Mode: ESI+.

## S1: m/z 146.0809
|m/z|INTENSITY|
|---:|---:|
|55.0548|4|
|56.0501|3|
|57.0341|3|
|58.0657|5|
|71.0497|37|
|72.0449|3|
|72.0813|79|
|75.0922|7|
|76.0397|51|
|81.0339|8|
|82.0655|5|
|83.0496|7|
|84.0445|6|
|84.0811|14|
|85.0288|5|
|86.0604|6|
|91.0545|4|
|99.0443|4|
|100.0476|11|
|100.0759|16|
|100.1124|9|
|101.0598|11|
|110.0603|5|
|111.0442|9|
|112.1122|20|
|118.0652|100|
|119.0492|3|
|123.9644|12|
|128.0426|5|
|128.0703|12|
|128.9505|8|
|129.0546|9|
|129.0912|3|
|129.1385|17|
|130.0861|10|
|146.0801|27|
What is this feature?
Ion formula C6H12NO3+; adduct and structure open. Class: Carboxylic acids and derivatives. (p = 1.00). tR 6.0 min.
Assigned peaks: m/z 55.0548 C4H7+ (C2H5NO3 lost); m/z 58.0657 C3H8N+ (C3H4O3 lost); m/z 71.0497 C4H7O+ (C2H5NO2 lost); m/z 72.0813 C4H10N+ (C2H2O3 lost); m/z 76.0397 C2H6NO2+ (C4H6O lost); m/z 81.0339 C5H5O+ (CH7NO2 lost); m/z 82.0655 C5H8N+ (CH2O2 + H2O lost); m/z 83.0496 C5H7O+ (CH5NO2 lost); m/z 84.0445 C4H6NO+ (C2H6O2 lost); m/z 84.0811 C5H10N+ (CH2O3 lost); m/z 85.0288 C4H5O2+ (C2H7NO lost); m/z 86.0604 C4H8NO+ (C2H4O2 lost); m/z 99.0443 C5H7O2+ (CH5NO lost); m/z 100.0759 C5H10NO+ (CH2O2 lost); m/z 101.0598 C5H9O2+ (CH3NO lost); m/z 110.0603 C6H8NO+ (2 H2O lost); m/z 111.0442 C6H7O2+ (H2O + NH3 lost); m/z 128.0703 C6H10NO2+ (H2O lost); m/z 129.0546 C6H9O3+ (NH3 lost); m/z 146.0801 C6H12NO3+ precursor

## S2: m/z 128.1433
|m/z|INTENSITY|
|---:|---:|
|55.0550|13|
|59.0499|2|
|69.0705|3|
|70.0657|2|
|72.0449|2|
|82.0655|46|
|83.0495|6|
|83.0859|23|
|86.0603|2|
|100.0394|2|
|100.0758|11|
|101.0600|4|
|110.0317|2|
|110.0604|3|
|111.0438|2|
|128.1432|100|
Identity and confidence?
Ion formula C8H18N+; adduct and structure open. tR 6.1 min.

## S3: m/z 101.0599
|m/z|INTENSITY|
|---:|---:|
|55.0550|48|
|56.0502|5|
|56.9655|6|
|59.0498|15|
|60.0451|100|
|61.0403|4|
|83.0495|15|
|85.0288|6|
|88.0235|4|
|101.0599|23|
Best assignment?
Ion formula C5H9O2+; adduct and structure open. Possibly formed in the source. tR 6.1 min.

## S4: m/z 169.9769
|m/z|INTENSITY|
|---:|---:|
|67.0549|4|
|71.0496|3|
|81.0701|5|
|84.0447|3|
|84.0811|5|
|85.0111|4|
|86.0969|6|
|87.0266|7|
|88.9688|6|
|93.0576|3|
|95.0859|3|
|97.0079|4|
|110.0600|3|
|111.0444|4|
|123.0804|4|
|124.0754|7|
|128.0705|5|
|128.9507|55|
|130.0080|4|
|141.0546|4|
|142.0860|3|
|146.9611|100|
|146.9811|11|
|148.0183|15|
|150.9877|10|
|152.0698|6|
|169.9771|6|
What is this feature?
Likely iron adduct ion: FeC4H6N2O2+. (p = 0.77). tR 6.1 min.

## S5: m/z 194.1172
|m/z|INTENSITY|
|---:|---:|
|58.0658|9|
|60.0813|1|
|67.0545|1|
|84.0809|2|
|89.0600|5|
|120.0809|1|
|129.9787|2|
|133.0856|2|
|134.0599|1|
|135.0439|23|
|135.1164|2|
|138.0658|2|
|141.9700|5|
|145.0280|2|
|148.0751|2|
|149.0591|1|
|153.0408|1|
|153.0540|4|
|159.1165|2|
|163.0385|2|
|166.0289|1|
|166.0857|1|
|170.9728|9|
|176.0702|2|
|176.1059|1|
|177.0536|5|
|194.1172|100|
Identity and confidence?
C11H16NO2+; most likely C11H15NO2 as [M+H]+. No structure assigned. (p = 0.77). tR 5.9 min.
Assigned peaks: m/z 58.0658 C3H8N+; m/z 60.0813 C3H10N+; m/z 84.0809 C5H10N+; m/z 135.0439 C8H7O2+ (C3H9N lost); m/z 135.1164 C10H15+ (CHNO2 lost); m/z 148.0751 C9H10NO+ (C2H6O lost); m/z 166.0857 C9H12NO2+ (C2H4 lost); m/z 194.1172 C11H16NO2+ precursor

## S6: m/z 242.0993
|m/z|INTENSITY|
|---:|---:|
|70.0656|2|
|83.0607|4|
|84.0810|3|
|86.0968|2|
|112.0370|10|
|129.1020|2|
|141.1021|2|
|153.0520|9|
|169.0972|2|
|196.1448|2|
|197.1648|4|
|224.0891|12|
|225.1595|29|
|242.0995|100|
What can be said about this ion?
Ion formula C9H17NNaO5+; adduct and structure open. tR 6.1 min.

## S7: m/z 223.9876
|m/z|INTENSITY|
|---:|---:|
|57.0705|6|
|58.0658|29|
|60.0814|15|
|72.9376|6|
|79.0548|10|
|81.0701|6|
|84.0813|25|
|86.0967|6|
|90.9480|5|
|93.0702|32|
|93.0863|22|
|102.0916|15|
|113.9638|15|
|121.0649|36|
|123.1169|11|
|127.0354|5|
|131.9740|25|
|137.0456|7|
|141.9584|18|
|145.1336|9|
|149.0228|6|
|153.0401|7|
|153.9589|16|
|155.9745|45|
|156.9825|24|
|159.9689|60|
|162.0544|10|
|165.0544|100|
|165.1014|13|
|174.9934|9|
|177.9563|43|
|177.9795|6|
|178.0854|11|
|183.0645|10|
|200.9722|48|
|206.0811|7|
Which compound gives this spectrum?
Fragments with one fitting formula: 149.0228 C8H5O3+. Formula: undetermined. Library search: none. tR 6.1 min.

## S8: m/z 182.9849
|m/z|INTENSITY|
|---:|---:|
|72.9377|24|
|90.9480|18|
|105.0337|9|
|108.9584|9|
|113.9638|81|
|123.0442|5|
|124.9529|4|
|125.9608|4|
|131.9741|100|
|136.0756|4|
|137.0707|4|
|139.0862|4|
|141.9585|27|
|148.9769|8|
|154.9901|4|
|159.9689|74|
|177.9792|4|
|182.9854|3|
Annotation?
Likely inorganic or metal-containing ion. (p = 0.80). tR 6.2 min.

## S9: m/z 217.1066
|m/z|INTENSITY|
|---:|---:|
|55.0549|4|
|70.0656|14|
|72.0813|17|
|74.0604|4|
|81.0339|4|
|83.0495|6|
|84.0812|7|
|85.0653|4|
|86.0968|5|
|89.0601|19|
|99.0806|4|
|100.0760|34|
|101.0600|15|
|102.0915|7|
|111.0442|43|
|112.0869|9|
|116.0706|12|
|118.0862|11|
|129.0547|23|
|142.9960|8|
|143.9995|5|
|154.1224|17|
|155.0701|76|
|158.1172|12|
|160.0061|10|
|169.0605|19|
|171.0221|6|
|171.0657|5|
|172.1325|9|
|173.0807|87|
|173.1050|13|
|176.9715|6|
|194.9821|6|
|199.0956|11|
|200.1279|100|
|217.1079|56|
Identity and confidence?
Losses from the precursor: H2O to 199.0956. Fragments with one fitting formula: 173.0807 C8H13O4+, 155.0701 C8H11O3+, 154.1224 C9H16NO+, 129.0547 C6H9O3+, 112.0869 C5H10N3+, 111.0442 C6H7O2+, 101.0600 C5H9O2+, 100.0760 C5H10NO+, 89.0601 C4H9O2+, 84.0812 C5H10N+, 83.0495 C5H7O+. Formula: undetermined. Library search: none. tR 5.9 min.

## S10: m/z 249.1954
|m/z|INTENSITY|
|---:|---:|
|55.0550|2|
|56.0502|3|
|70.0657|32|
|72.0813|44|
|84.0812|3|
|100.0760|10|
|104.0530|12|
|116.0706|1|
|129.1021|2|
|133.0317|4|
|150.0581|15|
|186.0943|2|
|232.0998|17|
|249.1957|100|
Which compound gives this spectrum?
C15H25N2O+; most likely C15H24N2O as [M+H]+. No structure assigned. (p = 0.74). tR 6.0 min.
Assigned peaks: m/z 55.0550 C4H7+; m/z 56.0502 C3H6N+; m/z 70.0657 C4H8N+; m/z 72.0813 C4H10N+; m/z 84.0812 C5H10N+; m/z 100.0760 C5H10NO+; m/z 129.1021 C6H13N2O+; m/z 249.1957 C15H25N2O+ precursor

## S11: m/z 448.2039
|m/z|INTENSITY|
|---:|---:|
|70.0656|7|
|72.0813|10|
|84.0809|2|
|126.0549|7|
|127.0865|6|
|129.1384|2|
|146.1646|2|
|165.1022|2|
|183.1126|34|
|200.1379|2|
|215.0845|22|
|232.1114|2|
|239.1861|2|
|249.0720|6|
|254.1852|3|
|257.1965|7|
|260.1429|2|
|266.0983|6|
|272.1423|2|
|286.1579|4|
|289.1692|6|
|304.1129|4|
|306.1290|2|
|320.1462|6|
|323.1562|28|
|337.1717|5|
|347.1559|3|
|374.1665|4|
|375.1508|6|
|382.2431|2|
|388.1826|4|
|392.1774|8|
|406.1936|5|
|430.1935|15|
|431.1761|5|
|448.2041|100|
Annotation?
Losses from the precursor: H2O to 430.1935, C2H2O to 406.1936, C2H4O2 to 388.1826. Fragments with one fitting formula: 165.1022 C9H13N2O+, 146.1646 C7H20N3+, 129.1384 C7H17N2+, 127.0865 C6H11N2O+, 126.0549 C6H8NO2+, 84.0809 C5H10N+. Formula: undetermined. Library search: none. tR 6.0 min.

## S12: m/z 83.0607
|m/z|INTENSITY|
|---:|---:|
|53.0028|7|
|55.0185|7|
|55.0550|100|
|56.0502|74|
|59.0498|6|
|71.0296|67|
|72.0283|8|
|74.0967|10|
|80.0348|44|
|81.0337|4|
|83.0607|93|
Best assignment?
Losses from the precursor: HCN to 56.0502. Formula: undetermined. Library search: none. tR 6.1 min.

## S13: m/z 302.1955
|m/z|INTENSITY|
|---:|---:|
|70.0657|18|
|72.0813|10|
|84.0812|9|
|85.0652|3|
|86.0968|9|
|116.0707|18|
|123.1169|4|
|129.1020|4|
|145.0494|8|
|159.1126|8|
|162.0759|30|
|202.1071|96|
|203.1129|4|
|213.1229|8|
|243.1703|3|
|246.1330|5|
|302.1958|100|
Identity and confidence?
Tentatively CC1(C)CC(O)CC(C)(C)N1CCOC(=O)CCC(=O)O (C15H27NO5, [M+H]+). (p = 0.70). tR 6.0 min.
Assigned peaks: m/z 70.0657 C4H8N+; m/z 72.0813 C4H10N+; m/z 84.0812 C5H10N+; m/z 86.0968 C5H12N+; m/z 116.0707 C5H10NO2+; m/z 123.1169 C9H15+; m/z 145.0494 C6H9O4+; m/z 162.0759 C6H12NO4+; m/z 202.1071 C9H16NO4+; m/z 246.1330 C11H20NO5+ (C4H8 lost); m/z 302.1958 C15H28NO5+ precursor
Ranked candidates for C15H27NO5 [M+H]+: CC1(C)CC(O)CC(C)(C)N1CCOC(=O)CCC(=O)O, p=0.70; other, p=0.30

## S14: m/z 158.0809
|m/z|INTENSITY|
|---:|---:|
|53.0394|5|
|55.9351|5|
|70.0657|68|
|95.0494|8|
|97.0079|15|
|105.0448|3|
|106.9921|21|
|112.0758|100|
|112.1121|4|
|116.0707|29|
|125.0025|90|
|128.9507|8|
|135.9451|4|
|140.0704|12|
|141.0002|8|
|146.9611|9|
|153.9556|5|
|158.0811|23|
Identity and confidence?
Likely N-acetylproline, CC(=O)N1CCCC1C(=O)O (C7H11NO3, [M+H]+). (p = 0.74). tR 6.2 min.
Assigned peaks: m/z 53.0394 C4H5+; m/z 70.0657 C4H8N+ pyrrolinium (proline/pyrrolidine immonium); m/z 95.0494 C6H7O+ (CH5NO2 lost); m/z 112.0758 C6H10NO+ (CH2O2 lost); m/z 116.0707 C5H10NO2+ (C2H2O lost); m/z 140.0704 C7H10NO2+ (H2O lost); m/z 158.0811 C7H12NO3+ precursor
Ranked candidates for C7H11NO3 [M+H]+: N-acetylproline, CC(=O)N1CCCC1C(=O)O, p=0.74; other, p=0.26

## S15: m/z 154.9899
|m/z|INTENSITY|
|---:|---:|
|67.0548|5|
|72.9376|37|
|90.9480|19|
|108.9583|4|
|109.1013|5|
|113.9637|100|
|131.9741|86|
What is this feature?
Likely inorganic or metal-containing ion. (p = 0.80). tR 6.0 min.

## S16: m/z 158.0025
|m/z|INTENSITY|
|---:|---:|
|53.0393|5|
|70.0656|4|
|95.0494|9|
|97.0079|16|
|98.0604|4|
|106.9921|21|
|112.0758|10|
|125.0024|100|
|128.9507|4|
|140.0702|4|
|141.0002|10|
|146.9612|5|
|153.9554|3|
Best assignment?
Formula: undetermined. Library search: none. tR 6.1 min.

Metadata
Organism or sample type: Mus musculus
Sample: treatment: high-fat diet
Data set: The effect of Hyperoside in High-fat Fed mus on Metabolism
Tags: hyperin, intestinal flora, transcriptomics, metabolomics
